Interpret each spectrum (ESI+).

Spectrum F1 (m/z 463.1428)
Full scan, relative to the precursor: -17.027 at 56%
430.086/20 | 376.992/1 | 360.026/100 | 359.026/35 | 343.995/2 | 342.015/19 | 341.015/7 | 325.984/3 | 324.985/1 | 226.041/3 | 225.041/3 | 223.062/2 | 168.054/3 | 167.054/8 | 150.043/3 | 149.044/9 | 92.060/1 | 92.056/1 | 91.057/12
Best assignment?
Likely siloxane background ion. A better scan would help confirm this. Eluted at 0.0 min. CE 27.

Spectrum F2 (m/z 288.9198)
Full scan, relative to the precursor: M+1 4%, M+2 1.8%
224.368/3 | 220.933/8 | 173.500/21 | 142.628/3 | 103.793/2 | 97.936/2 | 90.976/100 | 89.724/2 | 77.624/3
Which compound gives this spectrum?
Likely inorganic or metal-containing ion. A better scan would help confirm this. Eluted at 0.0 min. CE 27.

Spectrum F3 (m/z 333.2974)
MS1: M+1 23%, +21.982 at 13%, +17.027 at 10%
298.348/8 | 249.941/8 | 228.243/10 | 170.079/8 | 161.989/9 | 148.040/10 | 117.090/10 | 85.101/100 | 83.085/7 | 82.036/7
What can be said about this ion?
Ion formula probably C19H41O4+. Eluted at 0.0 min. CE 27.
Fragment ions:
- 117.090 = C6H13O2+
- 85.101 = C6H13+
- 83.085 = C6H11+

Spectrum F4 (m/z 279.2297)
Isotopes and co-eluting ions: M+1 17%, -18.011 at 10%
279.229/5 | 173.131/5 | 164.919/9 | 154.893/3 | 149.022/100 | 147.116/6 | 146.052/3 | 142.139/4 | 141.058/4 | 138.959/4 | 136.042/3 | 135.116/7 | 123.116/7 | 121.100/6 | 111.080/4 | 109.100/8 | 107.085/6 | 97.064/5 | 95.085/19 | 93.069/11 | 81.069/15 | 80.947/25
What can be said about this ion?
Composition C18H31O2+; not identified further. Some main peaks are unassigned, so the spectrum may be mixed. Eluted at 0.0 min. CE 27.

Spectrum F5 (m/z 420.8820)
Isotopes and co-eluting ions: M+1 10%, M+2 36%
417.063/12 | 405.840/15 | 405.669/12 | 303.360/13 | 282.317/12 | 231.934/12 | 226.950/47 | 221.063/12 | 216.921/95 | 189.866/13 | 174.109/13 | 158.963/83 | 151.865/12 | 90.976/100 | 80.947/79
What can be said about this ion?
Likely inorganic or metal-containing ion. Eluted at 0.0 min. CE 27.

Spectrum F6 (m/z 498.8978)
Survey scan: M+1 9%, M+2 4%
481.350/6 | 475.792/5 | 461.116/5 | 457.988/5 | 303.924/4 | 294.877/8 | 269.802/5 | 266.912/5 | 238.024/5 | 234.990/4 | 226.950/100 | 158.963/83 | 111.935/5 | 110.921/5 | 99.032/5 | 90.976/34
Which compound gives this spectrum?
Likely inorganic or metal-containing ion. Eluted at 0.0 min. CE 27.

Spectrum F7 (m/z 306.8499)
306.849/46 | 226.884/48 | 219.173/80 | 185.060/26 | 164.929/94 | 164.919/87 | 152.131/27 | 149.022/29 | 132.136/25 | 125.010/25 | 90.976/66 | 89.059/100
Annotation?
Likely inorganic or metal-containing ion. A better scan would help confirm this. The spectrum may be mixed. Eluted at 0.1 min. CE 27.

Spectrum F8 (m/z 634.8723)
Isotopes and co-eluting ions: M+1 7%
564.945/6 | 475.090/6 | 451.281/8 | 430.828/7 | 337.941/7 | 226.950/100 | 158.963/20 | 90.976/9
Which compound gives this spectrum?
Likely inorganic or metal-containing ion. Eluted at 0.1 min. CE 27.

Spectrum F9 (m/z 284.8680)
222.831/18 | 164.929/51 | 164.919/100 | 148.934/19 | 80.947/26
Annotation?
Likely inorganic or metal-containing ion. A better scan would help confirm this. The spectrum may be mixed. Eluted at 0.1 min. CE 27.

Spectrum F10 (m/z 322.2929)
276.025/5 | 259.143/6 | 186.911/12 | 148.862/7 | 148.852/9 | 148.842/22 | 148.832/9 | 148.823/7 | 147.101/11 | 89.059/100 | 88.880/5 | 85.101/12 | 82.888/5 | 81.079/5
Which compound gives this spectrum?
Ion formula probably C17H40NO4+. This ion alone may not settle the call. The spectrum may be mixed. Eluted at 0.1 min. CE 27.
Fragment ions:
- 147.101 = C7H15O3+
- 85.101 = C6H13+

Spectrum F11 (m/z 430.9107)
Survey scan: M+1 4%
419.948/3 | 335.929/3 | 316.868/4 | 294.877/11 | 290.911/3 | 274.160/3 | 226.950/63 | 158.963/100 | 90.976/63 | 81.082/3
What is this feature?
Likely inorganic or metal-containing ion. Eluted at 0.1 min. CE 27.

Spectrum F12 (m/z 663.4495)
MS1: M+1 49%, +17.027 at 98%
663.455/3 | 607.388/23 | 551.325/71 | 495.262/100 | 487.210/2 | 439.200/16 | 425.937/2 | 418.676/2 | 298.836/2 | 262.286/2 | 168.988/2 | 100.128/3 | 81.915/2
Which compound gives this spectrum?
[M+H]+ of C42H63O4P; probably Tris(2,4-di-tert-butylphenyl)phosphate, CC(C)(C)c1ccc(OP(=O)(Oc2ccc(C(C)(C)C)cc2C(C)(C)C)Oc2ccc(C(C)(C)C)cc2C(C)(C)C)c(C(C)(C)C)c1 or a near isomer. Class: Organic phosphoric acids and derivatives. Eluted at 0.1 min. CE 27.
Fragment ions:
- 663.455 = C42H64O4P+ precursor
- 607.388 = C38H56O4P+
- 551.325 = C34H48O4P+
- 495.262 = C30H40O4P+
- 439.200 = C26H32O4P+
Ranked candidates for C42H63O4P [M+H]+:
- Tris(2,4-di-tert-butylphenyl)phosphate, CC(C)(C)c1ccc(OP(=O)(Oc2ccc(C(C)(C)C)cc2C(C)(C)C)Oc2ccc(C(C)(C)C)cc2C(C)(C)C)c(C(C)(C)C)c1: 0.40
- tris(3,5-ditert-butylphenyl) phosphate, CC(C)(C)c1cc(OP(=O)(Oc2cc(C(C)(C)C)cc(C(C)(C)C)c2)Oc2cc(C(C)(C)C)cc(C(C)(C)C)c2)cc(C(C)(C)C)c1: 0.04
- something else: 0.56

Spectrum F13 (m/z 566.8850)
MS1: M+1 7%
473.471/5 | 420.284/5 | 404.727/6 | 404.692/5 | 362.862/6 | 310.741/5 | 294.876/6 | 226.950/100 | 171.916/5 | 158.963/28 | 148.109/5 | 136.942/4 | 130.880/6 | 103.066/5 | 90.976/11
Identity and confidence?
Likely inorganic or metal-containing ion. Eluted at 0.1 min. CE 27.

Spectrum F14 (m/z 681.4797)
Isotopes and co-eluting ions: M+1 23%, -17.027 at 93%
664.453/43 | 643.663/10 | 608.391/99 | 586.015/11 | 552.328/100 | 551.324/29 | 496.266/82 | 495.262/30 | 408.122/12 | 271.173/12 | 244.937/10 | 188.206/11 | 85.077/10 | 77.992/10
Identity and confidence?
Ion formula probably C42H67NO4P+. Class: Organic phosphoric acids and derivatives. The selected precursor is its M+1 isotope peak. Eluted at 0.2 min. CE 27.

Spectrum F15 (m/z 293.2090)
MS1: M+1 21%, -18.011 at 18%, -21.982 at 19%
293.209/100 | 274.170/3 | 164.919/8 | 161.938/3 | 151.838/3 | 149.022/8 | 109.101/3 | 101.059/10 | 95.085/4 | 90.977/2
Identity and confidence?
Ion formula probably C18H29O3+. A better scan would help confirm this. Eluted at 0.2 min. CE 27.

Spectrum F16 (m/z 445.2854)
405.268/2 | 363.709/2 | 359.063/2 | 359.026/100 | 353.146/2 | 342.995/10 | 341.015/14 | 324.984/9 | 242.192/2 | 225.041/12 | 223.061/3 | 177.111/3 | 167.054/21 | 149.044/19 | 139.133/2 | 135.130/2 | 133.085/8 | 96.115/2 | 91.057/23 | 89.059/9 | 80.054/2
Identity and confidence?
Likely siloxane background ion. The spectrum may be mixed. Eluted at 0.3 min. CE 27.

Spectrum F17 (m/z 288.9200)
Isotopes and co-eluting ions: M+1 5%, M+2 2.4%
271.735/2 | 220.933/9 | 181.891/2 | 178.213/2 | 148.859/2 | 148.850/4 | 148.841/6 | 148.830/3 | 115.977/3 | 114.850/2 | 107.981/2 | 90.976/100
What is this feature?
Likely inorganic or metal-containing ion. Eluted at 0.3 min. CE 27.

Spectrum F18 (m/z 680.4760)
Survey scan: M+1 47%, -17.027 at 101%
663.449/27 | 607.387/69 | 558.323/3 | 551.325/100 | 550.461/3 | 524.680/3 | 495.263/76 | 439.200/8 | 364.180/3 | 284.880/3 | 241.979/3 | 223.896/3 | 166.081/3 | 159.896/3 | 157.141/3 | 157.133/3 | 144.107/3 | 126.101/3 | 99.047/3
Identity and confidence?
[M+NH4]+ of C42H63O4P; probably Tris(2,4-di-tert-butylphenyl)phosphate, CC(C)(C)c1ccc(OP(=O)(Oc2ccc(C(C)(C)C)cc2C(C)(C)C)Oc2ccc(C(C)(C)C)cc2C(C)(C)C)c(C(C)(C)C)c1 or a near isomer. Eluted at 0.3 min. CE 27.
Fragment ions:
- 663.449 = C42H64O4P+
- 607.387 = C38H56O4P+
- 551.325 = C34H48O4P+
- 495.263 = C30H40O4P+
- 439.200 = C26H32O4P+
Ranked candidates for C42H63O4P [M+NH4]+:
- Tris(2,4-di-tert-butylphenyl)phosphate, CC(C)(C)c1ccc(OP(=O)(Oc2ccc(C(C)(C)C)cc2C(C)(C)C)Oc2ccc(C(C)(C)C)cc2C(C)(C)C)c(C(C)(C)C)c1: 0.35
- tris(3,5-ditert-butylphenyl) phosphate, CC(C)(C)c1cc(OP(=O)(Oc2cc(C(C)(C)C)cc(C(C)(C)C)c2)Oc2cc(C(C)(C)C)cc(C(C)(C)C)c2)cc(C(C)(C)C)c1: 0.04
- something else: 0.61

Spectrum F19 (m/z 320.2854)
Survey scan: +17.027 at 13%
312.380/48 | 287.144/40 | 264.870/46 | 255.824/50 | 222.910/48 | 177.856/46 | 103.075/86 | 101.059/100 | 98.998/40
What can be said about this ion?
Composition C18H39O4+; not identified further. The selected precursor is its M+1 isotope peak. Eluted at 0.3 min. CE 27.

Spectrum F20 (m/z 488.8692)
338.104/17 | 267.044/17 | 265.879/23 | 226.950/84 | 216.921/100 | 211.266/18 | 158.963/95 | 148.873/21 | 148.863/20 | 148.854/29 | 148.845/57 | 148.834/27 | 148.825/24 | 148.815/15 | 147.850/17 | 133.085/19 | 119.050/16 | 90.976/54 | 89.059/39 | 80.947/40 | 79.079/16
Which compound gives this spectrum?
Likely inorganic or metal-containing ion. The spectrum may be mixed. Eluted at 0.3 min. CE 27.

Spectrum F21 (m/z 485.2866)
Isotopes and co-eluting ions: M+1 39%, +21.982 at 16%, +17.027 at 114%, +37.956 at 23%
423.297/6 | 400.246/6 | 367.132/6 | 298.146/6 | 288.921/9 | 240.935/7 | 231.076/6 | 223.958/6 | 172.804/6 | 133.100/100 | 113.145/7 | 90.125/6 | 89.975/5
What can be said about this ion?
[M+H]+ of C29H40O6, probably CCCc1ccc(C2OC(C(O)CO)C3OC(c4ccc(CCC)cc4)OC(CCC)C3O2)cc1. A better scan would help confirm this. Eluted at 0.3 min. CE 27.
Fragment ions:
- 133.100 = C10H13+
Ranked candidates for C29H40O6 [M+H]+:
- CCCc1ccc(C2OC(C(O)CO)C3OC(c4ccc(CCC)cc4)OC(CCC)C3O2)cc1: 0.76
- something else: 0.24

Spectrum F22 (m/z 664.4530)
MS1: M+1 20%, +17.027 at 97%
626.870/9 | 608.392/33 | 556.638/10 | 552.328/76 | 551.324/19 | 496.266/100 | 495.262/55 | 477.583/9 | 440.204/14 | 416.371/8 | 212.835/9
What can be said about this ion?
[M+H]+ of C42H63O4P, probably Tris(2,4-di-tert-butylphenyl)phosphate, CC(C)(C)c1ccc(OP(=O)(Oc2ccc(C(C)(C)C)cc2C(C)(C)C)Oc2ccc(C(C)(C)C)cc2C(C)(C)C)c(C(C)(C)C)c1. The selected precursor is its M+1 isotope peak. Eluted at 0.3 min. CE 27.

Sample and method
Organism: Helicoverpa armigera
Instrument: Thermo Fusion Tribrid Orbitrap
Material: whole larvae
Time: mid response (12-24 h)
Treatment: artificial diet (control)
Medium: artificial diet
Method: positive mode
Sample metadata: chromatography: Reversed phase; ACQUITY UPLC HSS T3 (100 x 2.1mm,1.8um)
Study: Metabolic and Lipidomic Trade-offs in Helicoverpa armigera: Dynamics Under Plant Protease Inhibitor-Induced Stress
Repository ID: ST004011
